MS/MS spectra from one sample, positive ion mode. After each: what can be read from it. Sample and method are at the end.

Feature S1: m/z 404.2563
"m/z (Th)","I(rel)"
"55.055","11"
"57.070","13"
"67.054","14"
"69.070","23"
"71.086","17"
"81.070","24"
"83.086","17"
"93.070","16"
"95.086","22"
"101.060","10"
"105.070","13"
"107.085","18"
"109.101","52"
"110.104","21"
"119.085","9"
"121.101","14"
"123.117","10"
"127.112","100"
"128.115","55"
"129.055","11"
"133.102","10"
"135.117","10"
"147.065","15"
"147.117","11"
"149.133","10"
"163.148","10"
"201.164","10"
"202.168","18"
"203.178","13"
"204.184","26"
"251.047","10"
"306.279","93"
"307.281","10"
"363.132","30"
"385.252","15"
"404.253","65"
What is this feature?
Neutral losses: H3PO4 to 306.279. Low-mass fragments fit 163.148 C12H19+, 149.133 C11H17+, 147.117 C11H15+, 147.065 C6H11O4+, 135.117 C10H15+, 133.102 C10H13+, 129.055 C6H9O3+, 127.112 C8H15O+, 123.117 C9H15+, 119.085 C9H11+, 109.101 C8H13+, 107.085 C8H11+, 105.070 C8H9+, 101.060 C5H9O2+, 95.086 C7H11+, 93.070 C7H9+, 83.086 C6H11+, 81.070 C6H9+, 71.086 C5H11+, 69.070 C5H9+, 67.054 C5H7+, 57.070 C4H9+, 55.055 C4H7+. Formula: undetermined. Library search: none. Observed at 470 s.

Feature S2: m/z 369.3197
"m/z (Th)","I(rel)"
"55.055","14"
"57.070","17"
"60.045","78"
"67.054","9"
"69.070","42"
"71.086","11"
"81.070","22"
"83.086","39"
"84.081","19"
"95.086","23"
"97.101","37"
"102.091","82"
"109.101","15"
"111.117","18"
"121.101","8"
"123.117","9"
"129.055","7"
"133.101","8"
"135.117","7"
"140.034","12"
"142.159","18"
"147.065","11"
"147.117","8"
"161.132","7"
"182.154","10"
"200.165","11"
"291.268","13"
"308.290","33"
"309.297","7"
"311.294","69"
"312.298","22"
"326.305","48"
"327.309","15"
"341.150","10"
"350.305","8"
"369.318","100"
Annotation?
Best ion formula, uncertain: C22H42NO3+. The selected precursor is its M+1 isotope peak. Observed at 482 s.

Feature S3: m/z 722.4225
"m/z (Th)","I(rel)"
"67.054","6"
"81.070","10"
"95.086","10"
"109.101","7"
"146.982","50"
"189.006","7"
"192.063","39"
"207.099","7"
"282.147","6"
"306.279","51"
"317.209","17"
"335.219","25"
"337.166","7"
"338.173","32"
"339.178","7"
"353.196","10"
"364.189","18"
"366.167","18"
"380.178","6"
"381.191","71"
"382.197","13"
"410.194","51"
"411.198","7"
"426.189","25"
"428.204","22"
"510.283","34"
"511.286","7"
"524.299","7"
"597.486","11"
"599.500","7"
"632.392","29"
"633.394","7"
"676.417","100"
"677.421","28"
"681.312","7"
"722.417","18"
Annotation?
Neutral losses: CH2O2 to 676.417. Low-mass fragments fit 109.101 C8H13+, 95.086 C7H11+, 81.070 C6H9+, 67.054 C5H7+. Formula: undetermined. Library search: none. Observed at 511 s.

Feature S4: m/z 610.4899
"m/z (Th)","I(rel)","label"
"81.070","3",""
"89.060","8",""
"133.086","5",""
"277.216","4",""
"311.294","100","C20H39O2+"
"312.298","12",""
"333.204","4",""
Annotation?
[M+NH4]+ of C32H64O9; a weak lead is CCCCCCCCCCCCCCCCCC(=O)OCCOCCOCCOCCOCCOCCOCCO or something close to it. Observed at 540 s.
Structure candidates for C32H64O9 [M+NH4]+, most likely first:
- CCCCCCCCCCCCCCCCCC(=O)OCCOCCOCCOCCOCCOCCOCCO (0.67)
- not listed (0.33)

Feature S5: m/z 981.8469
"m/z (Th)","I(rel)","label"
"69.070","15","C5H9+"
"81.070","78","C6H9+"
"83.086","17","C6H11+"
"93.070","33","C7H9+"
"95.086","100","C7H11+"
"97.101","14","C7H13+"
"105.070","20","C8H9+"
"107.086","59","C8H11+"
"109.101","96","C8H13+"
"119.086","35","C9H11+"
"121.101","58",""
"123.117","54","C9H15+"
"127.112","32","C8H15O+"
"133.101","34","C10H13+"
"135.117","67","C10H15+"
"137.133","17","C10H17+"
"145.101","13","C11H13+"
"147.117","31","C11H15+"
"149.133","65","C11H17+"
"153.127","26","C10H17O+"
"159.117","21","C12H15+"
"161.132","36","C12H17+"
"163.148","37","C12H19+"
"173.133","18","C13H17+"
"175.148","28","C13H19+"
"177.164","24","C13H21+"
"187.148","17","C14H19+"
"189.164","27","C14H21+"
"191.180","15","C14H23+"
"201.164","16","C15H21+"
"203.180","26","C15H23+"
"215.180","16","C16H23+"
"217.195","22","C16H25+"
"229.195","11","C17H25+"
"243.211","11","C18H27+"
"629.565","31",""
Annotation?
Best ion formula, uncertain: C63H113O7+. This ion alone may not settle the call. Observed at 608 s.

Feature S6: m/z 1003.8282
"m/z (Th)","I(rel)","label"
"306.279","3",""
"723.589","100","C45H80NaO5+"
"724.592","20",""
"1003.830","60","precursor"
Best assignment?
Best ion formula, uncertain: C63H112NaO7+. Observed at 611 s.

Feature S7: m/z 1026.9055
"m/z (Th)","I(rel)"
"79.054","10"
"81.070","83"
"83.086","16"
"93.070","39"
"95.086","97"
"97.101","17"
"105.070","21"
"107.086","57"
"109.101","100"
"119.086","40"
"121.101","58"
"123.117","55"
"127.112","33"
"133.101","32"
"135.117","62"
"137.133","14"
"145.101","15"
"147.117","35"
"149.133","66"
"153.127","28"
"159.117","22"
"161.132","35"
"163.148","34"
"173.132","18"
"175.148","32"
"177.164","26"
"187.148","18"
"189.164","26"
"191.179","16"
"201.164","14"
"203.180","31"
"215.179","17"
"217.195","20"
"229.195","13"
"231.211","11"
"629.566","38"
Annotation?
Low-mass fragments fit 173.132 C13H17+, 163.148 C12H19+, 161.132 C12H17+, 159.117 C12H15+, 153.127 C10H17O+, 149.133 C11H17+, 147.117 C11H15+, 145.101 C11H13+, 137.133 C10H17+, 135.117 C10H15+, 133.101 C10H13+, 127.112 C8H15O+, 123.117 C9H15+, 119.086 C9H11+, 109.101 C8H13+, 107.086 C8H11+, 105.070 C8H9+, 97.101 C7H13+, 95.086 C7H11+, 93.070 C7H9+, 83.086 C6H11+, 81.070 C6H9+, 79.054 C6H7+. Formula: undetermined. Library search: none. Observed at 613 s.

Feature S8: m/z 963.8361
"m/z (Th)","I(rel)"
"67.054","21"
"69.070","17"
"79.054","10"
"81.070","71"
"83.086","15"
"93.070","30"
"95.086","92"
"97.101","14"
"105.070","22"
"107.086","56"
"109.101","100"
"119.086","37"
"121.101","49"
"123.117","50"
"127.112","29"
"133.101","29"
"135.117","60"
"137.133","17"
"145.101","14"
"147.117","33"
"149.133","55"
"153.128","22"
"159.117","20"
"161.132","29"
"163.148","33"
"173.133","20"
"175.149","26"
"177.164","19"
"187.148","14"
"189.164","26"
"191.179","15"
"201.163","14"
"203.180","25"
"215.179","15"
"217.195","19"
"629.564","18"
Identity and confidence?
Low-mass fragments fit 173.133 C13H17+, 163.148 C12H19+, 161.132 C12H17+, 159.117 C12H15+, 153.128 C10H17O+, 149.133 C11H17+, 147.117 C11H15+, 145.101 C11H13+, 137.133 C10H17+, 135.117 C10H15+, 133.101 C10H13+, 127.112 C8H15O+, 123.117 C9H15+, 119.086 C9H11+, 109.101 C8H13+, 107.086 C8H11+, 105.070 C8H9+, 97.101 C7H13+, 95.086 C7H11+, 93.070 C7H9+, 83.086 C6H11+, 81.070 C6H9+, 79.054 C6H7+, 69.070 C5H9+, 67.054 C5H7+. Formula: undetermined. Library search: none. Observed at 615 s.

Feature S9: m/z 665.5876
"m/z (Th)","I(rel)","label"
"57.070","46","C4H9+"
"60.045","93",""
"67.055","23","C5H7+"
"69.070","25","C5H9+"
"81.070","79","C6H9+"
"83.086","27","C6H11+"
"93.070","41","C7H9+"
"95.086","100","C7H11+"
"105.070","22","C8H9+"
"107.086","47","C8H11+"
"109.101","81","C8H13+"
"119.086","42","C9H11+"
"121.101","66",""
"123.117","51","C9H15+"
"127.112","23","C8H15O+"
"133.101","37","C10H13+"
"135.117","55","C10H15+"
"147.117","38","C11H15+"
"149.133","43","C11H17+"
"161.132","26","C12H17+"
"163.149","27","C12H19+"
"175.148","27","C13H19+"
"177.165","27","C13H21+"
"189.164","22","C14H21+"
"262.253","58",""
"280.264","36",""
"384.143","28",""
"385.148","23",""
"440.206","49",""
"441.212","43",""
"496.270","74",""
"497.273","79",""
"552.332","22",""
"553.335","47",""
"609.399","39",""
"648.629","49",""
Which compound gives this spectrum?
Best ion formula, uncertain: C45H77O3+. Observed at 703 s.

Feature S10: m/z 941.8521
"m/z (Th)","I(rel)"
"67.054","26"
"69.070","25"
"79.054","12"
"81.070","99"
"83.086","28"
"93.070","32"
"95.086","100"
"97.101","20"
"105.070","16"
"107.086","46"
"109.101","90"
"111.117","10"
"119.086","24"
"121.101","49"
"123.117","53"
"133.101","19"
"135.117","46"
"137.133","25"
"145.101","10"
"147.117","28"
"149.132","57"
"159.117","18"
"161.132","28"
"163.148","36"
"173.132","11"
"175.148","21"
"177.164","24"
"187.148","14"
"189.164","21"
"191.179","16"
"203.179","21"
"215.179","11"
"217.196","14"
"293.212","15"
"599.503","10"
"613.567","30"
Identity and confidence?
Low-mass fragments fit 173.132 C13H17+, 163.148 C12H19+, 161.132 C12H17+, 159.117 C12H15+, 149.132 C11H17+, 147.117 C11H15+, 145.101 C11H13+, 137.133 C10H17+, 135.117 C10H15+, 133.101 C10H13+, 123.117 C9H15+, 119.086 C9H11+, 111.117 C8H15+, 109.101 C8H13+, 107.086 C8H11+, 105.070 C8H9+, 97.101 C7H13+, 95.086 C7H11+, 93.070 C7H9+, 83.086 C6H11+, 81.070 C6H9+, 79.054 C6H7+, 69.070 C5H9+, 67.054 C5H7+. Formula: undetermined. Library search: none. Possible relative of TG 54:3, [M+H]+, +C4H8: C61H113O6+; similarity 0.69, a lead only. Observed at 714 s.

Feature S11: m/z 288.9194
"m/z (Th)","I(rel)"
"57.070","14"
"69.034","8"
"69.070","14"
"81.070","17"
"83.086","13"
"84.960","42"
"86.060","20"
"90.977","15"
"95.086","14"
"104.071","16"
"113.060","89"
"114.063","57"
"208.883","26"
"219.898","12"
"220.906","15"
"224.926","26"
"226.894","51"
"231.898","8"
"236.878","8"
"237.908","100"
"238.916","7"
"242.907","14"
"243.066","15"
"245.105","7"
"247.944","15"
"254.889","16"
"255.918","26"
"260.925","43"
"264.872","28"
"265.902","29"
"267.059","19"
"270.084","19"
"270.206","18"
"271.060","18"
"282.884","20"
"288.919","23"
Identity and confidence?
Reads as inorganic or metal-containing ion. Observed at 734 s.

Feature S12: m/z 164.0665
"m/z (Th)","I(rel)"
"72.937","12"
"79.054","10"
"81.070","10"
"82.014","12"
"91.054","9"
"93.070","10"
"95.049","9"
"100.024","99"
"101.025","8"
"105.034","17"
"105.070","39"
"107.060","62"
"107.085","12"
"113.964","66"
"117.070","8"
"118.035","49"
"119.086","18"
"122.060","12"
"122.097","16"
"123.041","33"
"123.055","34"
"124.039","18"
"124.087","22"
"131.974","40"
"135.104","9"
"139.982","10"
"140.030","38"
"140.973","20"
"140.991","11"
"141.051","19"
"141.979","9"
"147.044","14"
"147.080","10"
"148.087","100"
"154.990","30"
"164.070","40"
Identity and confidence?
Low-mass fragments fit 119.086 C9H11+, 117.070 C9H9+, 105.070 C8H9+, 95.049 C6H7O+, 93.070 C7H9+, 91.054 C7H7+, 81.070 C6H9+, 79.054 C6H7+. Formula: undetermined. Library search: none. Observed at 735 s.

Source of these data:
Organism or sample type: Alternaria
Mass spectrometer: Q Exactive
Study design: Nearly 200 Alternaria isolates from a citizen-science soil collection were cultured in duplicate on Cheerios solid medium and extracted with ethyl acetate. LC-MS/MS profiling was used to assess chemical feature and scaffold diversity across ITS-based clades.
This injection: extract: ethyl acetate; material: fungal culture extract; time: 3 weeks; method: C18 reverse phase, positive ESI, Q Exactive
Data set: Chemical and Genetic Fungal Diversity
Keywords: LCMS, ALTERNARIA
